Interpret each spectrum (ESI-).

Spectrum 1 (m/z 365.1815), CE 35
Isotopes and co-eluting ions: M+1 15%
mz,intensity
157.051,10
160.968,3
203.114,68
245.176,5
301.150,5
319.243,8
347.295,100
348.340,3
Ion formula C16H29O9-; adduct and structure open. A better scan would help confirm this. Much of the strong signal is not assigned to this ion. Observed at 39.8 min.

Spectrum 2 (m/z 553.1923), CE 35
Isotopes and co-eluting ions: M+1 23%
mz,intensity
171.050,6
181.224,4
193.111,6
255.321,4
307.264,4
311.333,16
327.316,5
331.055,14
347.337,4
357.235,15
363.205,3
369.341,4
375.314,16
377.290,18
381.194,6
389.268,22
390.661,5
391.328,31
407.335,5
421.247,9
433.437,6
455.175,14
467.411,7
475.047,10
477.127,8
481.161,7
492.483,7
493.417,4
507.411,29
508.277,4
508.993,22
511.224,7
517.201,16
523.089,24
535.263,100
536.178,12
Ion formula C26H33O13-; adduct and structure open. A better scan would help confirm this. Much of the strong signal is not assigned to this ion. Observed at 39.6 min.

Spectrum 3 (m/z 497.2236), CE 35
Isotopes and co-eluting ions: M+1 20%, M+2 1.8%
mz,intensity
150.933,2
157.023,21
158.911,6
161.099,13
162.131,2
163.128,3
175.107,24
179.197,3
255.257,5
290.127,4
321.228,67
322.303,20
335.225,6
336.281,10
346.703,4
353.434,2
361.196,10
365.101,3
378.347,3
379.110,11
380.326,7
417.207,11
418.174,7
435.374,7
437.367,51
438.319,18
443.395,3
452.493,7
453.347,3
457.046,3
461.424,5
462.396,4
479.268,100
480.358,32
Best ion formula, uncertain: C21H37O13-. A better scan would help confirm this. Much of the strong signal is not assigned to this ion. Observed at 39.7 min.

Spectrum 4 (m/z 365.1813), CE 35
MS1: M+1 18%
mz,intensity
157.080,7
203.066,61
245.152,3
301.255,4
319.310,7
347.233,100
Ion formula C16H29O9-; adduct and structure open. A better scan would help confirm this. Much of the strong signal is not assigned to this ion. Observed at 39.8 min.

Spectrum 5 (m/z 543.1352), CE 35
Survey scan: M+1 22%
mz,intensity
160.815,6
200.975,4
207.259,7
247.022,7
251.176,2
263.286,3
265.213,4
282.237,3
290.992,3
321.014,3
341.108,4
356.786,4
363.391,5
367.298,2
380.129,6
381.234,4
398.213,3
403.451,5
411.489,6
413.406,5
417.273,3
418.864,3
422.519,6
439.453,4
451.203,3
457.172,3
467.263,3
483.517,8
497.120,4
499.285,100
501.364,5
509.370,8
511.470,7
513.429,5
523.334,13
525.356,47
Best ion formula, uncertain: C23H27O15-. Much of the strong signal is not assigned to this ion. Observed at 39.8 min.

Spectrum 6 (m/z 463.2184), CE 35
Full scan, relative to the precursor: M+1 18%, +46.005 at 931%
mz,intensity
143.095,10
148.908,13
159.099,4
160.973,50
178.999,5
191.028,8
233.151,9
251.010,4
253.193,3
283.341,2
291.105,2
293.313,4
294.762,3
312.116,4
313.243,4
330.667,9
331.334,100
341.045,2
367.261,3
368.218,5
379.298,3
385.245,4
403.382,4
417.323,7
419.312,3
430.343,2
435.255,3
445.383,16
Best ion formula, uncertain: C21H35O11-. Much of the strong signal is not assigned to this ion. Observed at 39.5 min.

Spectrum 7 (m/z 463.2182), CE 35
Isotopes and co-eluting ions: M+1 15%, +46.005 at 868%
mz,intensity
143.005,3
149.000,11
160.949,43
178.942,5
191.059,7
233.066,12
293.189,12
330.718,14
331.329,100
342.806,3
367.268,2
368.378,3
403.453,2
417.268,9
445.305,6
Best ion formula, uncertain: C21H35O11-. Much of the strong signal is not assigned to this ion. Observed at 39.6 min.

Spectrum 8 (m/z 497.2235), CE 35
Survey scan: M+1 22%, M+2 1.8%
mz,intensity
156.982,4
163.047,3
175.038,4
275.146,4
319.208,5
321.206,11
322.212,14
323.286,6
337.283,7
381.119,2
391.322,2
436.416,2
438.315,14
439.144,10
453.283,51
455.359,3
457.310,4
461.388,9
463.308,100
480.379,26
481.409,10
Best ion formula, uncertain: C21H37O13-. A better scan would help confirm this. Much of the strong signal is not assigned to this ion. Observed at 39.6 min.

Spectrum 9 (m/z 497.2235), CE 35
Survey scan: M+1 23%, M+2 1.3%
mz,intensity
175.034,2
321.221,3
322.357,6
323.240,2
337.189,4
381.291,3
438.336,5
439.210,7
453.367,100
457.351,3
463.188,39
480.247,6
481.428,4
Best ion formula, uncertain: C21H37O13-. A better scan would help confirm this. Much of the strong signal is not assigned to this ion. Observed at 39.6 min.

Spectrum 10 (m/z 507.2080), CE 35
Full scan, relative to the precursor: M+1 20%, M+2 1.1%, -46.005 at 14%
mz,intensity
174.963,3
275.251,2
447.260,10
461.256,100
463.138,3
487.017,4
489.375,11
Best ion formula, uncertain: C22H35O13-. A better scan would help confirm this. Much of the strong signal is not assigned to this ion. Observed at 39.7 min.

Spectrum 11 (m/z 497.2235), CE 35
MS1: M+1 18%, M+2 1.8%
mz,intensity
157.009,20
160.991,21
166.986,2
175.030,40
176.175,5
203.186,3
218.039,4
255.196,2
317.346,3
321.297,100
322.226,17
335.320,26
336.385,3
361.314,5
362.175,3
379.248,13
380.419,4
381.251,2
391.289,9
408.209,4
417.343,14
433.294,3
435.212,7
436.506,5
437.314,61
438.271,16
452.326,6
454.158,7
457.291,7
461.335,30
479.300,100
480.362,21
Best ion formula, uncertain: C21H37O13-. A better scan would help confirm this. Much of the strong signal is not assigned to this ion. Observed at 39.8 min.

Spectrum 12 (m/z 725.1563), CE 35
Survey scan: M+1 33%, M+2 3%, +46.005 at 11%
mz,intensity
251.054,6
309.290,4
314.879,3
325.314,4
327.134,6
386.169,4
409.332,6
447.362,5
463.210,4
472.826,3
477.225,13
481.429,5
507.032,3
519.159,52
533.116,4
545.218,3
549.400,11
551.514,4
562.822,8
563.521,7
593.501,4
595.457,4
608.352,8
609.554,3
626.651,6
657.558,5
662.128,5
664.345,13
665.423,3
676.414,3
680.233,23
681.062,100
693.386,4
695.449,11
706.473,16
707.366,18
Best ion formula, uncertain: C31H33O20-. Much of the strong signal is not assigned to this ion. Observed at 39.8 min.

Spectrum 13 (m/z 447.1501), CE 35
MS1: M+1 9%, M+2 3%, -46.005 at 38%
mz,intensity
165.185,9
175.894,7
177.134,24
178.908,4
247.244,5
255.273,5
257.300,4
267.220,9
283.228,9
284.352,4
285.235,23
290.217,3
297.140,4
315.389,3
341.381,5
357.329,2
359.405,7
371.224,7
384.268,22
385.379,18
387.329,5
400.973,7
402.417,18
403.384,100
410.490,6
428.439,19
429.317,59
Best ion formula, uncertain: C19H27O12-. A better scan would help confirm this. Much of the strong signal is not assigned to this ion. Observed at 39.9 min.

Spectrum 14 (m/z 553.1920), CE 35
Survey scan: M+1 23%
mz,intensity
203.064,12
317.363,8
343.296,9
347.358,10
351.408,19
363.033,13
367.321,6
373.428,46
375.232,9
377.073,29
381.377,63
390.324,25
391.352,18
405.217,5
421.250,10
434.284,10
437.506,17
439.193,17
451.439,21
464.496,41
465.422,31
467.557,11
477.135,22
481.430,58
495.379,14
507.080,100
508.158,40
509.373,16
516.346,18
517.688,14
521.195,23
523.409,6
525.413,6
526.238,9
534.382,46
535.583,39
Best ion formula, uncertain: C26H33O13-. Much of the strong signal is not assigned to this ion. Observed at 39.6 min.

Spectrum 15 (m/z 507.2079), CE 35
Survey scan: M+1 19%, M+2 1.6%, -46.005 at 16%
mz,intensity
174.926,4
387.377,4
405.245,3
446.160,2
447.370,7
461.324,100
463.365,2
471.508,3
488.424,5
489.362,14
Best ion formula, uncertain: C22H35O13-. A better scan would help confirm this. Much of the strong signal is not assigned to this ion. Observed at 39.7 min.

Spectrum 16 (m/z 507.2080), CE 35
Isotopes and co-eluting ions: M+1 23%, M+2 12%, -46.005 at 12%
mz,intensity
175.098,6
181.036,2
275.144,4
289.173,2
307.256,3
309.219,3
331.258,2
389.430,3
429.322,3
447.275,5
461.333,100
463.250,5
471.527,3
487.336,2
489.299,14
Best ion formula, uncertain: C22H35O13-. A better scan would help confirm this. Much of the strong signal is not assigned to this ion. Observed at 39.6 min.

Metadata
Listed for the study as a whole: Petroselinum crispum, blank sample
Mass spectrometer: LTQ-FT (Thermo Fisher Scientific)
Run details: treatment: cultivation shelf grown, 15N labeled; tissue: shoot; organism: Petroselinum crispum; cultivar: Paramount
Study: LC-MS analysis of parsley
